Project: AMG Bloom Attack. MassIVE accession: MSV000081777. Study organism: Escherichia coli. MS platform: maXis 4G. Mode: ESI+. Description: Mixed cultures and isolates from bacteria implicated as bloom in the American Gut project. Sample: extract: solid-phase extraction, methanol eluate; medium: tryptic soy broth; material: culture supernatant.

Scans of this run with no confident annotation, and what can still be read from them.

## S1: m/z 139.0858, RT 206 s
93.051 70
94.066 38 C6H8N+
95.043 59
109.075 234 C6H9N2+
110.955 36
121.058 36
121.076 217 C7H9N2+
124.065 48
125.988 48
139.086 999 C7H11N2O+ (precursor)
What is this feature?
Ion C7H11N2O+, likely [M+H]+ of C7H10N2O; structure open. Estimated probability 0.85.
Possible structures for C7H10N2O [M+H]+ (probability): 12% CCc1cncc(CO)n1 (in silico); 5% (3-amino-5-methyl-4-pyridinyl)methanol, Cc1cncc(N)c1CO; 83% something else

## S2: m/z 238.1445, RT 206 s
109.063 59 C7H9O+
117.067 17
119.086 23
120.083 17
136.111 66 C9H14N+
137.094 34
148.075 93 C9H10NO+
150.085 25
150.128 24 C10H16N+
178.123 583 C11H16NO+
179.126 29
182.145 20
238.144 999 C13H20NO3+ (precursor)
What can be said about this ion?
Ion C13H20NO3+, likely [M+H]+ of C13H19NO3; structure open. Estimated probability 0.85.

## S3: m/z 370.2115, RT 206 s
86.096 234 C5H12N+
132.052 66
132.102 63 C6H14NO2+
160.053 157
178.062 636
183.148 143 C10H19N2O+
188.047 128
205.067 37
206.057 371 C9H8N3O3+
207.060 49
211.144 87 C11H19N2O2+
229.154 796 C11H21N2O3+
230.160 45
241.156 34
255.129 31
273.134 999
274.139 140
301.130 565
302.133 102
What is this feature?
Tentative composition C21H28N3O3+. This ion alone may not settle the call. Estimated probability 0.50.

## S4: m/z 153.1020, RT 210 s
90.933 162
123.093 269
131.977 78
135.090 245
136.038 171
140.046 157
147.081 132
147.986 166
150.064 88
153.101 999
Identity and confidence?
Ion formula C8H13N2O+; adduct and structure open. A better scan would help confirm this.

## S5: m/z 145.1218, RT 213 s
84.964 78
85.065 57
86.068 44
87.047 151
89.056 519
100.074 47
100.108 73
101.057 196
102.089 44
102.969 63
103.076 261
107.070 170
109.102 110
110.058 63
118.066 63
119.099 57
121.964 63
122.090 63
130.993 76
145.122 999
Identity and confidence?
Tentative composition C8H17O2+.

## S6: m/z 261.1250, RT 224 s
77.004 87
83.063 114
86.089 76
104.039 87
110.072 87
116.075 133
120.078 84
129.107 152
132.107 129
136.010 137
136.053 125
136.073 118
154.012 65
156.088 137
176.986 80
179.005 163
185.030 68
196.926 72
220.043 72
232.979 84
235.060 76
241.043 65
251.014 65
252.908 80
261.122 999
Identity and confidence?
Tentative composition C14H17N2O3+. A better scan would help confirm this.

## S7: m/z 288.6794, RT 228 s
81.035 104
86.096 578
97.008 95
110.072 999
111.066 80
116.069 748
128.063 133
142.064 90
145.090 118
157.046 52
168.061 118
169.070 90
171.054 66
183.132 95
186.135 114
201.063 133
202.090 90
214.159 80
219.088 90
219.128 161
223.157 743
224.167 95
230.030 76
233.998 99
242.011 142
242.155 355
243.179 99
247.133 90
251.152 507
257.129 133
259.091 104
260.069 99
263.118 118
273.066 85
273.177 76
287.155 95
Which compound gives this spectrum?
Fragments with one fitting formula: 86.096 C5H12N+. Commonly read as 86.096 (leucine or isoleucine immonium), though other structures fit. No confident formula. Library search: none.

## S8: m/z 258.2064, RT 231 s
86.096 726 C5H12N+
87.098 80
102.094 31
109.099 56
127.112 176 C8H15O+
132.102 999 C6H14NO2+
133.105 95
136.073 69
144.107 57
159.011 35
212.205 78
233.135 32
240.213 31
Annotation?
Ion C14H28NO3+, likely [M+H]+ of C14H27NO3; structure open. A better scan would help confirm this. Estimated probability 0.87.

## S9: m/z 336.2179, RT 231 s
86.105 76
91.052 65
94.027 99 C5H4NO+
98.023 68 C4H4NO2+
118.086 65 C5H12NO2+
120.082 93
123.046 65
128.108 65 C7H14NO+
130.046 82
136.056 121
136.076 790 C8H10NO+
137.041 65
141.110 82
142.937 65
143.118 96
147.113 85
148.005 99
155.144 245 C10H19O+
165.055 302 C9H9O3+
182.081 999 C9H12NO3+
183.086 99
184.109 62
185.032 79
190.959 79
191.045 73
191.123 62
202.120 127 C13H16NO+
211.174 85
218.081 79
231.121 68
234.169 71 C11H24NO4+
244.131 116
256.158 65
289.152 87
326.117 76
331.119 93
What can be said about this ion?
[M+H]+ of C19H29NO4; probably C10:0 N-Acyl Tyrosine, CCCCCCCCCC(=O)NC(Cc1ccc(O)cc1)C(=O)O or a near isomer. Estimated probability 0.75.
Possible structures for C19H29NO4 [M+H]+ (probability): 43% C10:0 N-Acyl Tyrosine, CCCCCCCCCC(=O)NC(Cc1ccc(O)cc1)C(=O)O; 57% something else

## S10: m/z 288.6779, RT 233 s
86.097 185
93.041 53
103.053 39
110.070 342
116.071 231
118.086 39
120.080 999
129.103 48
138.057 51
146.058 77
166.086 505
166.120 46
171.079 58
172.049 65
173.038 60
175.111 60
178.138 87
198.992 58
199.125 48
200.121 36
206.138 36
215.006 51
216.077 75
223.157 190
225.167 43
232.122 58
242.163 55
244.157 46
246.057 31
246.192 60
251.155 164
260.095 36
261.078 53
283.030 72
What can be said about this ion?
Fragments with one fitting formula: 86.097 C5H12N+. Commonly read as 86.097 (leucine or isoleucine immonium), though other structures fit. No confident formula. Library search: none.

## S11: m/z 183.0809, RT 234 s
105.033 999 C7H5O+ benzoyl
106.036 59
131.972 35
155.119 59
183.080 993 C13H11O+ (precursor)
Best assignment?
Likely Benzophenone, O=C(c1ccccc1)c1ccccc1 (C13H10O, [M+H]+). A better scan would help confirm this. Estimated probability 0.86.
Possible structures for C13H10O [M+H]+ (probability): 86% Benzophenone, O=C(c1ccccc1)c1ccccc1; 14% something else

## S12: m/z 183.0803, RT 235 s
83.082 33
98.986 52
105.005 42
105.033 999 C7H5O+
106.037 71
143.993 31
155.123 33
156.135 40
159.968 43
165.006 34
183.081 844 C13H11O+ (precursor)
Best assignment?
[M+H]+ of C13H10O; best candidate, uncertain: Benzophenone, O=C(c1ccccc1)c1ccccc1. Estimated probability 0.57.
Possible structures for C13H10O [M+H]+ (probability): 57% Benzophenone, O=C(c1ccccc1)c1ccccc1; 43% something else

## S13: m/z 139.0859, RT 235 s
82.065 81 C5H8N+
96.052 62
98.055 65
108.068 185
109.072 117
110.081 72
121.074 390 C7H9N2+
122.079 49
139.086 999 C7H11N2O+ (precursor)
What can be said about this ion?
Ion C7H11N2O+, likely [M+H]+ of C7H10N2O; structure open. Estimated probability 0.90.
Possible structures for C7H10N2O [M+H]+ (probability): 23% 2-(3-methylpyrazin-2-yl)ethanol, Cc1nccnc1CCO; 21% 2-(6-methylpyrazin-2-yl)ethanol, Cc1cncc(CCO)n1; 5% 2-(5-methylpyrazin-2-yl)ethanol, Cc1cnc(CCO)cn1; 3% 3-(2-methyl-1H-imidazol-5-yl)prop-2-en-1-ol, Cc1ncc(C=CCO)[nH]1; 48% something else

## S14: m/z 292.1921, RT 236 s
81.068 63
84.958 60
86.094 46
91.053 95 C7H7+
105.069 79 C8H9+
108.041 46
110.071 44
120.082 999 C8H10N+
122.083 63
127.113 49
152.043 44
166.061 199
166.088 708
167.096 52
207.124 76
220.114 54
227.096 73
235.081 46
240.044 76
246.029 68
247.087 68
269.146 65
278.120 44
283.843 35
Annotation?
Tentatively Phe-C8:0, CCCCCCCC(=O)NC(Cc1ccccc1)C(=O)O or a related isomer (C17H25NO3, [M+H]+). A better scan would help confirm this. Estimated probability 0.54.
Possible structures for C17H25NO3 [M+H]+ (probability): 27% Phe-C8:0, CCCCCCCC(=O)NC(Cc1ccccc1)C(=O)O; 73% something else

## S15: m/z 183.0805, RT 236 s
77.034 33
86.095 53
88.054 44
97.072 51
99.935 28
105.034 758 C7H5O+
106.034 93
112.957 28
113.961 30
117.040 25
123.081 25
123.091 30
127.120 34
131.975 58
136.033 29
138.992 37
140.084 25
141.958 29
150.962 46
155.118 122
156.138 34
157.126 35
159.968 77
160.065 52
164.070 52
165.096 30
169.054 41
177.956 30
177.980 43
183.081 999 C13H11O+ (precursor)
Which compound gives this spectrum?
[M+H]+ of C13H10O; best candidate, uncertain: Benzophenone, O=C(c1ccccc1)c1ccccc1. Class: Benzene and substituted derivatives. Estimated probability 0.61.
Possible structures for C13H10O [M+H]+ (probability): 61% Benzophenone, O=C(c1ccccc1)c1ccccc1; 39% something else

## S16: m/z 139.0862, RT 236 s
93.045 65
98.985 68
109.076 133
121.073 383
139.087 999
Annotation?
Ion C7H11N2O+, likely [M+H]+ of C7H10N2O; structure open.
